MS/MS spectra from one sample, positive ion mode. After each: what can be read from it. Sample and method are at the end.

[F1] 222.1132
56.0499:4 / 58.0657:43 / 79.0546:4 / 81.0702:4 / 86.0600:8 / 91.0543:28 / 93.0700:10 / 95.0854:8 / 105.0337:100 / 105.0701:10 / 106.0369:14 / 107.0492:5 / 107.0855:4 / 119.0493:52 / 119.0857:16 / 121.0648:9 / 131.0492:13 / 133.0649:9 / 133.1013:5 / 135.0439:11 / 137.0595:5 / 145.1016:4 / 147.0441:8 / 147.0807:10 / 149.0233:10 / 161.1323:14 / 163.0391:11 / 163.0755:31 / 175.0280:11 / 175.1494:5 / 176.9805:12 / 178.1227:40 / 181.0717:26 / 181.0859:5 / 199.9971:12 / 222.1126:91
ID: Ion C12H16NO3+, likely [M]+ of C12H16NO3; structure open. Estimated probability 0.75. Elutes at 1.7 min.
Structure candidates for C12H16NO3 [M]+, most likely first: C[N+](C)(C)C(C(=O)O)C(=O)c1ccccc1 (in silico) 17% | something else 83%
Fragment ions: 56.0499: C3H6N+ | 58.0657: C3H8N+ | 79.0546: C6H7+ | 81.0702: C6H9+ | 86.0600: C4H8NO+ | 91.0543: C7H7+ | 93.0700: C7H9+ | 95.0854: C7H11+ | 105.0337: C7H5O+ | 105.0701: C8H9+ | 107.0492: C7H7O+ | 107.0855: C8H11+ | 119.0493: C8H7O+ | 119.0857: C9H11+ | 121.0648: C8H9O+ | 131.0492: C9H7O+ | 133.0649: C9H9O+ | 133.1013: C10H13+ | 135.0439: C8H7O2+ | 137.0595: C8H9O2+ | 147.0441: C9H7O2+ | 147.0807: C10H11O+ | 149.0233: C8H5O3+ | 163.0391: C9H7O3+ | 163.0755: C10H11O2+ | 178.1227: C11H16NO+ | 181.0859: C10H13O3+ | 222.1126: precursor

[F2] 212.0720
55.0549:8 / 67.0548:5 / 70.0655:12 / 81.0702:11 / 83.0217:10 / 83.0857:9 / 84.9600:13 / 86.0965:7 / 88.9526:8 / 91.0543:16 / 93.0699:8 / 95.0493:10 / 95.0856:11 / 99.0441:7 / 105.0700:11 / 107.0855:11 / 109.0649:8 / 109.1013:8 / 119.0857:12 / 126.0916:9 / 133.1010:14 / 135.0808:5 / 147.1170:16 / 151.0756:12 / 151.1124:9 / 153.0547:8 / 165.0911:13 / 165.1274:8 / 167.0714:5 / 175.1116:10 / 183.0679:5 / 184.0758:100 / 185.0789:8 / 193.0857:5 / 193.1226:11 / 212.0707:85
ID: Fragments with one fitting formula: 133.1010 C10H13+, 107.0855 C8H11+, 99.0441 C5H7O2+, 91.0543 C7H7+, 70.0655 C4H8N+, 55.0549 C4H7+. No formula scored well. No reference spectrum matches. Elutes at 1.7 min.

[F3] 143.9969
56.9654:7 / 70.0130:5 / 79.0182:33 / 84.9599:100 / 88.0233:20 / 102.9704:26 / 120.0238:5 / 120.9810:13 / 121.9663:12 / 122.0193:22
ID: Reads as inorganic or metal-containing ion. A better scan would help confirm this. Estimated probability 0.78. Elutes at 1.7 min.

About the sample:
Acquired on: Q Exactive
Run type: blank
Method: C18 positive ESI, Q Exactive
Data set: Amerindians UrbanizationGradient
